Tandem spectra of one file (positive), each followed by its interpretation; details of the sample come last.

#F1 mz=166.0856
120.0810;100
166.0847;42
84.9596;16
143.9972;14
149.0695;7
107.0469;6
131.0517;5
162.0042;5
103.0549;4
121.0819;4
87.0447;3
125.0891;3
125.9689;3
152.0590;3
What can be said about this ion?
Phenylalanine, NC(Cc1ccccc1)C(=O)O; C9H11NO2, [M+H]+. No standard was run. Likely class: Carboxylic acids and derivatives. This scan alone may not settle the call. Estimated probability 0.91. Observed at 52 s.
Peak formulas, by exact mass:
- 166.0847: C9H12NO2+ (precursor)
- 120.0810: C8H10N+ phenylalanine immonium
- 103.0549: C8H7+ (CH5NO2 lost)
Candidates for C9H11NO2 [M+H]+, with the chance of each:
- 91% Phenylalanine, NC(Cc1ccccc1)C(=O)O
- 9% other

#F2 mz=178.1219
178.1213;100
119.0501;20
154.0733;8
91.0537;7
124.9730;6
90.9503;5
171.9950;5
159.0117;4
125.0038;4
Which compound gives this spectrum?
The ion is C11H16NO+. This scan alone may not settle the call. Observed at 106 s.

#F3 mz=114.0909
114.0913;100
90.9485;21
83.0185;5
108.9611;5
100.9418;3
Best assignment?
The ion is C6H12NO+. This scan alone may not settle the call. Observed at 113 s.

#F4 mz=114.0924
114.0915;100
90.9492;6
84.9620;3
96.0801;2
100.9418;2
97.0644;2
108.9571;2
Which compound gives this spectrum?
Reads as inorganic or metal-containing ion. Estimated probability 0.80. Observed at 114 s.

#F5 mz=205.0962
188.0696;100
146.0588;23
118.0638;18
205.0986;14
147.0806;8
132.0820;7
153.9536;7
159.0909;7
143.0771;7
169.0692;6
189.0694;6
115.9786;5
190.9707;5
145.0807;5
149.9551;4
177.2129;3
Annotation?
Likely Tryptophan, NC(Cc1c[nH]c2ccccc12)C(=O)O (C11H12N2O2, [M+H]+). Likely class: Indoles and derivatives. This scan alone may not settle the call. Estimated probability 0.87. Observed at 118 s.
Peak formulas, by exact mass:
- 205.0986: C11H13N2O2+ (precursor)
- 188.0696: C11H10NO2+ (NH3 lost)
- 159.0909: C10H11N2+ tryptophan immonium
- 147.0806: C10H11O+ (CH2N2O lost)
- 146.0588: C9H8NO+ (C2H5NO lost)
Candidates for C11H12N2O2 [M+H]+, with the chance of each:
- 87% Tryptophan, NC(Cc1c[nH]c2ccccc12)C(=O)O
- 13% other

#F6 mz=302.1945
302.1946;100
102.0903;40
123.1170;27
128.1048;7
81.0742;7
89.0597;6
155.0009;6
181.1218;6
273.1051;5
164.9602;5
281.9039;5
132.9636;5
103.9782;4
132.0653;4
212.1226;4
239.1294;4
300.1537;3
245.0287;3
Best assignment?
C15H28NO5+; most likely C15H27NO5 as [M+H]+. No structure assigned. This scan alone may not settle the call. Estimated probability 0.71. Observed at 122 s.
Peak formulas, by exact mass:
- 302.1946: C15H28NO5+ (precursor)
- 181.1218: C11H17O2+
- 132.0653: C5H10NO3+
- 123.1170: C9H15+
- 102.0903: C5H12NO+
- 89.0597: C4H9O2+
Candidates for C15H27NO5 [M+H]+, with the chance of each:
- 46% CC1(C)CC(OC(=O)CCC(=O)O)CC(C)(C)N1CCO
- 3% CC1(C)CC(O)CC(C)(C)N1CCOC(=O)CCC(=O)O
- 3% CCON1C(C)(C)CC(OC(=O)CCC(=O)O)CC1(C)C
- 48% other

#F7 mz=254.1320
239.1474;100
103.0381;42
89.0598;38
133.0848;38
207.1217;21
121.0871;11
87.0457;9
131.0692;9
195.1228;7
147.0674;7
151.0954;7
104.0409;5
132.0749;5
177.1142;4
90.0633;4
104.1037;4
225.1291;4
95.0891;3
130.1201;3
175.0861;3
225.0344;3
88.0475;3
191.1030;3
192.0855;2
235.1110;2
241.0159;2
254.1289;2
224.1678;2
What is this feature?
Fragments with one fitting formula: 103.0381 C4H7O3+. No formula scored well. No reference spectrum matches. Observed at 127 s.

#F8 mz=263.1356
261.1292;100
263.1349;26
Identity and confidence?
Ion formula probably C12H20N2NaO3+. This ion alone may not settle the call. Observed at 128 s.

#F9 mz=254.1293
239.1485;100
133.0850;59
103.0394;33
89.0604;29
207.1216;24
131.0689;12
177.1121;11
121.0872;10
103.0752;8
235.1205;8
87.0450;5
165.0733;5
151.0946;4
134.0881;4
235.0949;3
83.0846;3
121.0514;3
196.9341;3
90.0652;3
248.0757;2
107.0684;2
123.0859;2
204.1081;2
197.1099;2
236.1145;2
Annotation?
No formula scored well. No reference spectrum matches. Observed at 129 s.

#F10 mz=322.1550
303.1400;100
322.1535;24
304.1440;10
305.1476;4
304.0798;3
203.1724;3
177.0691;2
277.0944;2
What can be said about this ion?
Ion formula probably C19H20N3O2+. This scan alone may not settle the call. Observed at 133 s.

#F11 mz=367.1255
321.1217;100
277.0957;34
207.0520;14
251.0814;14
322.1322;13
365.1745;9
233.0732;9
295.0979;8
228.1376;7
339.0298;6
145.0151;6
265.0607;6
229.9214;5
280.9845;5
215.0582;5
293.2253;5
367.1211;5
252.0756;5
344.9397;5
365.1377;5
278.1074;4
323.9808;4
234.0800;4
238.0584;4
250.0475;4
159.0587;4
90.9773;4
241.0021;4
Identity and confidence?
Ion formula probably C18H18F3N2O3+. This scan alone may not settle the call. Estimated probability 0.74. Observed at 140 s.
Peak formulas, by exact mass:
- 321.1217: C17H16F3N2O+ (CH2O2 lost)
- 277.0957: C15H12F3N2+ (C3H6O3 lost)
- 250.0475: C13H7F3NO+
- 233.0732: C9H11F2N2O3+
- 228.1376: C15H18NO+
Candidates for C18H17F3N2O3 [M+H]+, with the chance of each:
- 22% Ridogrel, O=C(O)CCCCON=C(c1cccnc1)c1cccc(C(F)(F)F)c1
- 78% other

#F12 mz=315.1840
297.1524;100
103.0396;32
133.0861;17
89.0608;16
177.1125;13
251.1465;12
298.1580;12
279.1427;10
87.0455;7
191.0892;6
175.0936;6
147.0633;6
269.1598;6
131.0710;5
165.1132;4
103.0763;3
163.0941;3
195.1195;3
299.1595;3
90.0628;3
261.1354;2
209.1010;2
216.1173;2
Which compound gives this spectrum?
Probably not a sample metabolite as such: magnesium adduct ion, MgC15H31O3S+. Estimated probability 0.50. Observed at 141 s.

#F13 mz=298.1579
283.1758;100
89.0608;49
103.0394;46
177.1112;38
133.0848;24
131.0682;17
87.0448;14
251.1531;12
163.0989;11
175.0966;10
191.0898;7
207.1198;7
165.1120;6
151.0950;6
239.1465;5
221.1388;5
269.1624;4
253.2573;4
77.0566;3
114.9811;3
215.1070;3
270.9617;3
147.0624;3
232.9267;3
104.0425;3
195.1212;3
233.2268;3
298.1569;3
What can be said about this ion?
Fragments with one fitting formula: 87.0448 C4H7O2+. No formula scored well. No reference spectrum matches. Observed at 143 s.

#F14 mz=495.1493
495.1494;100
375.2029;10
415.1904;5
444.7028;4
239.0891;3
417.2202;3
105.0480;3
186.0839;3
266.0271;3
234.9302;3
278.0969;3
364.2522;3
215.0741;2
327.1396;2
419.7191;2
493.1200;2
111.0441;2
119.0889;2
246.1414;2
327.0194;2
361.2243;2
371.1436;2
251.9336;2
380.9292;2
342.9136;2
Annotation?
Neutral losses: SO3 to 415.1904. Fragments with one fitting formula: 111.0441 C6H7O2+. No formula scored well. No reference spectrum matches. Observed at 147 s.

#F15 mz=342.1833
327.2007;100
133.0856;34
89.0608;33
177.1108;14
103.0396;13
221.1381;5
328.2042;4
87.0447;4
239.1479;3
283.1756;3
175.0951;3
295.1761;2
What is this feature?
Probably not a sample metabolite as such: magnesium adduct ion, MgC18H28N3S+. Estimated probability 0.64. Observed at 151 s.

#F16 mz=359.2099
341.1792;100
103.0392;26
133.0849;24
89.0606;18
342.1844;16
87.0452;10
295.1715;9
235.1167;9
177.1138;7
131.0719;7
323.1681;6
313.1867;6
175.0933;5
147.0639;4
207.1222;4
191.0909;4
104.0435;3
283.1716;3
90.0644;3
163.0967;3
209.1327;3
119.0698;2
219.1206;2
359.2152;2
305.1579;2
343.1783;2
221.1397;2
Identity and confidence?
Probably not a sample metabolite as such: magnesium adduct ion, MgC17H35O4S+. Estimated probability 0.81. Observed at 151 s.

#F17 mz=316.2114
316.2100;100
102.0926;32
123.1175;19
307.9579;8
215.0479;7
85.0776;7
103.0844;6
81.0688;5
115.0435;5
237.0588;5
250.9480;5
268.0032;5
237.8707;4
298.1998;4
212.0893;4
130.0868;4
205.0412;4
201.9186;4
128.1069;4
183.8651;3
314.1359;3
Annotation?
The ion is C16H30NO5+. This scan alone may not settle the call. Observed at 153 s.

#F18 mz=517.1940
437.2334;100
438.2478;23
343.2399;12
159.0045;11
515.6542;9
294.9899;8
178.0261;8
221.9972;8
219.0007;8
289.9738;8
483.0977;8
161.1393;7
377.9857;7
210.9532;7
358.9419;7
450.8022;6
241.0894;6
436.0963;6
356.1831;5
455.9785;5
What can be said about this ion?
Ion formula probably C18H38NaO13S+. This ion alone may not settle the call. Estimated probability 0.51. Observed at 155 s.
Peak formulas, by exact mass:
- 437.2334: C18H38NaO10+ (SO3 lost)
- 241.0894: C12H17O3S+
- 210.9532: C4H3O8S+

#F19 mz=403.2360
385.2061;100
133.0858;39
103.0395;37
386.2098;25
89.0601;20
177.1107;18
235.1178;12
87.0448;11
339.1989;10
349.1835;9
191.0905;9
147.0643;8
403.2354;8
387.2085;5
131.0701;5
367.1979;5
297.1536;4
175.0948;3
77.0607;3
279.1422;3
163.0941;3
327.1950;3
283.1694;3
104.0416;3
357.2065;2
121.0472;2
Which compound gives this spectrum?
Probably not a sample metabolite as such: magnesium adduct ion, MgC14H36N4O6Na+. Estimated probability 0.73. Observed at 159 s.

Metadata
Organism or sample type: Homo sapiens
MS platform: maXis impact HD
Sample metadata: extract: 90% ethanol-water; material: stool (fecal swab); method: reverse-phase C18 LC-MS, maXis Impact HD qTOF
Project: American Gut Phase 1 - Metabolomics
Repository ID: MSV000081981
